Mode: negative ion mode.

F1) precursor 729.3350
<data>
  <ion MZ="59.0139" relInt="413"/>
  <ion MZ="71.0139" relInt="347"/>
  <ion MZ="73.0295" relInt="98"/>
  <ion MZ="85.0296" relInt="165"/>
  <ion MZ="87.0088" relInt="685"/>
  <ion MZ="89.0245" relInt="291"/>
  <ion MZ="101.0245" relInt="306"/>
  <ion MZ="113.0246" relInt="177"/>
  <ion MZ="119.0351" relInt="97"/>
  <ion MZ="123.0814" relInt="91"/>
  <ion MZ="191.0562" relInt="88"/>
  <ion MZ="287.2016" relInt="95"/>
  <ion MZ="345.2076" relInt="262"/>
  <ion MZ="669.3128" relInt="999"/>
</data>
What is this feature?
Ion formula probably C35H53O16-. CE 27.5.
Annotated peaks: 59.0139 C2H3O2- | 71.0139 C3H3O2- | 73.0295 C3H5O2- | 85.0296 C4H5O2- | 87.0088 C3H3O3- | 89.0245 C3H5O3- | 101.0245 C4H5O3- | 113.0246 C5H5O3- | 119.0351 C4H7O4- | 123.0814 C8H11O- | 191.0562 C7H11O6- | 287.2016 C19H27O2- | 345.2076 C21H29O4- | 669.3128 C33H49O14- (C2H4O2 lost)

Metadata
Species named by the depositors: Crataegus pinnatifida
Acquired on: Q Exactive
Title: Reference metabolome of Crataegus pinnatifida, several tissues, redundant spectra removed
